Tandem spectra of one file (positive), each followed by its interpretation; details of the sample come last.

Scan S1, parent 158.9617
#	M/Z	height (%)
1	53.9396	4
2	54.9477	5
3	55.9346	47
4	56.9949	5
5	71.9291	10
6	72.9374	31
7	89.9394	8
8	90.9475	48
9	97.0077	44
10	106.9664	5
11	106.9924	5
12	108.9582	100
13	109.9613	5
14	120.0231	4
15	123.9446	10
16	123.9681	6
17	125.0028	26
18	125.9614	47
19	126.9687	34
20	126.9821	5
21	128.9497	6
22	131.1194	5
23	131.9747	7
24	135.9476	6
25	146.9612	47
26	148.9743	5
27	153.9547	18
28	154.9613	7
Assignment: Likely inorganic or metal-containing ion. Observed at 33 s.

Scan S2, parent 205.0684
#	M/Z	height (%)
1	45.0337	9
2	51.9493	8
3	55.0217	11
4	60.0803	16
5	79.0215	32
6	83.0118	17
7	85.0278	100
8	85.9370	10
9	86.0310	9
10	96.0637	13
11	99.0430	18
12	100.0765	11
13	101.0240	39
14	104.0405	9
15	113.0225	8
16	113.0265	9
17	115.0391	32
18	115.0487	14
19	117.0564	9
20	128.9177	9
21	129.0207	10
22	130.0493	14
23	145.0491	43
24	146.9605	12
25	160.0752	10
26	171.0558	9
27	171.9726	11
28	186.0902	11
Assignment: Fragments with one fitting formula: 130.0493 C5H8NO3+, 113.0225 C5H5O3+, 100.0765 C5H10NO+, 85.0278 C4H5O2+, 83.0118 C4H3O2+, 45.0337 C2H5O+. Observed at 55 s.

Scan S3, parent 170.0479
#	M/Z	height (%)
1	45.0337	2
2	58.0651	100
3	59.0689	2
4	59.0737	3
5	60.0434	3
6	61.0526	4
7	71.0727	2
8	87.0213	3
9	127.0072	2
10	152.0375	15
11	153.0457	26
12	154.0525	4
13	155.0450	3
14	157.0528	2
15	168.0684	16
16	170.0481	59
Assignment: Ranked ion formulas (unconfirmed): C4H12NO4S+ 0.88. If right, neutral C4H11NO4S, [M+H]+. Assuming C4H12NO4S+: peaks explained: 152.0375 C4H10NO3S+, 58.0651 C3H8N+. Losses from the precursor: H2O to 152.0375. Observed at 50 s.

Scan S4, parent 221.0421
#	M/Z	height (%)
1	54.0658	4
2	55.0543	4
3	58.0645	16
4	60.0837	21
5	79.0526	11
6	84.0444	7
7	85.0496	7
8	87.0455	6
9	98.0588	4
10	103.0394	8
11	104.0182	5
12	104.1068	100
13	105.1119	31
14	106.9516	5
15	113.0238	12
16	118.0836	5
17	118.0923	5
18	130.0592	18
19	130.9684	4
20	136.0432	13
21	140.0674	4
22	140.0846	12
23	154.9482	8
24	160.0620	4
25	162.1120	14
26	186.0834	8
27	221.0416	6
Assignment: The ion is C6H14KO6+. Another ion of the same compound would help confirm this. Some main peaks are unassigned, so the spectrum may be mixed. Observed at 44 s.

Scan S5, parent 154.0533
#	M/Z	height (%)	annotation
1	45.0338	6	C2H5O+
2	45.0573	11
3	53.0386	6	C4H5+
4	56.9626	5
5	58.0655	98	C3H8N+
6	59.0048	4
7	60.0795	11
8	63.9973	9
9	65.0384	8
10	72.0816	23	C4H10N+
11	74.9317	7
12	79.0201	27
13	80.0499	7
14	95.0639	4
15	97.1018	3
16	102.0486	4
17	108.0227	3
18	113.0726	4
19	126.0536	12
20	127.0882	4
21	128.0435	6
22	130.9838	8
23	131.9770	4
24	134.0622	3
25	135.0918	5
26	152.0534	5
27	152.0768	3
28	154.0531	100	C4H12NO3S+ precursor
Assignment: Tentative composition C4H12NO3S+. Observed at 54 s.
Candidates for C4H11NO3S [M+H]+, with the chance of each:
2-(ethylamino)ethanesulfonic acid, CCNCCS(=O)(=O)O (0.20)
2-(Dimethylamino)ethanesulfonic acid, CN(C)CCS(=O)(=O)O (0.03)
other (0.77)

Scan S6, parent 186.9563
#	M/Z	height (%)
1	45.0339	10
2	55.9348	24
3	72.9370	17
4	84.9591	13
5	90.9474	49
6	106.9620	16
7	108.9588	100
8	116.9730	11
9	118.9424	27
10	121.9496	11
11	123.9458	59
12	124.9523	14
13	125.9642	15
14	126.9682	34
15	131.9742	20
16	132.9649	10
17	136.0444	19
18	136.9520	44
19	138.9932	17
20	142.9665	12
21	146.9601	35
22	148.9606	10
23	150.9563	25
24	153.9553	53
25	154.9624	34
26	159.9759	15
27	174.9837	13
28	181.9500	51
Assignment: Likely inorganic or metal-containing ion. Observed at 35 s.

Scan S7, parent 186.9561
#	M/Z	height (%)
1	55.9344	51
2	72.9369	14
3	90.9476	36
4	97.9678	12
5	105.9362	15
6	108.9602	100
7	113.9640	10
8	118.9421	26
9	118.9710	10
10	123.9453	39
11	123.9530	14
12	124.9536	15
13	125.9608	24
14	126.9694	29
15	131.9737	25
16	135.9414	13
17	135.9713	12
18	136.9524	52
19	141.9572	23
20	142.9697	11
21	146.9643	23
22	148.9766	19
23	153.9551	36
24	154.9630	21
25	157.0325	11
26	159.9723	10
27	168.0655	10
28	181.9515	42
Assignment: Likely inorganic or metal-containing ion. Observed at 34 s.

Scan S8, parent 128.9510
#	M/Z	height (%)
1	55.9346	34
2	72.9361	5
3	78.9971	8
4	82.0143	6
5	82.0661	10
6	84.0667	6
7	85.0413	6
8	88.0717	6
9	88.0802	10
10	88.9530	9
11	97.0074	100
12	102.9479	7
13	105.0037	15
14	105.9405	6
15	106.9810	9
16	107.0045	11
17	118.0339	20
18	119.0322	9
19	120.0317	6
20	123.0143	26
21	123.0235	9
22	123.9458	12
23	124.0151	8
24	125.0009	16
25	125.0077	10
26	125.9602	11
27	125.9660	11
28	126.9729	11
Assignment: Tentative composition C2H3Cl2O2+. A better scan would help confirm this. Some main peaks are unassigned, so the spectrum may be mixed. Observed at 35 s.

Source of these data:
Organism: Dictyotales
Mass spectrometer: UHPLC-ESI-MS qTof
Preparation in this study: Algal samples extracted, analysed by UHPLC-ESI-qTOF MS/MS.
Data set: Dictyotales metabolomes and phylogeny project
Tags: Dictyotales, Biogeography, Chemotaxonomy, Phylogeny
